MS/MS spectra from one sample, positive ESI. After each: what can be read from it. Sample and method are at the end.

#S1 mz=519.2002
{177.0544=1.00 [C10H9O3+],145.0287=0.22 [C9H5O2+],178.0583=0.09,137.0595=0.09 [C8H9O2+],104.1075=0.06,365.3017=0.06,263.0721=0.05,445.8961=0.05,420.8848=0.05,320.8735=0.04,81.0705=0.04,68.9113=0.03}
Assignment: Best ion formula, uncertain: C30H31O8+. Estimated probability 0.89. Retention time: 365 s.

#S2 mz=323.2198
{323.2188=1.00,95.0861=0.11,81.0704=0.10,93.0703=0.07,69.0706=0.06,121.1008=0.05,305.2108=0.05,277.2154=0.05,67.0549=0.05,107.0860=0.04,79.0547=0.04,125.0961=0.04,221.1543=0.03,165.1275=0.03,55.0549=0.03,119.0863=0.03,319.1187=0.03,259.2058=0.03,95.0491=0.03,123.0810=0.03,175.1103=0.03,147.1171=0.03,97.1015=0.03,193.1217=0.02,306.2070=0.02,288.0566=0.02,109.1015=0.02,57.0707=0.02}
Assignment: Neutral losses: H2O to 305.2108, CH2O2 to 277.2154. By mass alone: 125.0961 C8H13O+, 123.0810 C8H11O+, 109.1015 C8H13+, 107.0860 C8H11+, 97.1015 C7H13+, 95.0861 C7H11+, 95.0491 C6H7O+, 93.0703 C7H9+, 81.0704 C6H9+, 79.0547 C6H7+. Retention time: 362 s.

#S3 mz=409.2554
{409.2553=1.00 [C21H38NaO6+ (precursor)],321.1668=0.45,156.0392=0.42,169.0470=0.35 [C6H10NaO4+],269.1354=0.29,97.0264=0.19 [C3H6NaO2+],96.0185=0.10,113.0210=0.09 [C3H6NaO3+],391.2458=0.09 [C21H36NaO5+],188.0290=0.06,240.1330=0.06,183.0621=0.04,225.1090=0.04,392.2482=0.03,255.1212=0.03 [C11H20NaO5+],197.0784=0.03 [C8H14NaO4+],211.0939=0.03 [C9H16NaO4+],95.0860=0.02 [C7H11+],322.1695=0.02,109.1012=0.02 [C8H13+],281.1355=0.02,139.0368=0.02 [C5H8NaO3+],293.1733=0.02 [C15H26NaO4+],405.1385=0.02,81.0705=0.02 [C6H9+],270.1377=0.02,279.1564=0.02,93.0699=0.02}
Assignment: C21H38NaO6+; most likely C21H38O6 as [M+Na]+. No structure assigned. Estimated probability 0.74. Retention time: 364 s.

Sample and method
Acquired on: Q Exactive
This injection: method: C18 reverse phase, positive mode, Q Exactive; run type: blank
Study: ONR Primary - Stool and Plasma
Keywords: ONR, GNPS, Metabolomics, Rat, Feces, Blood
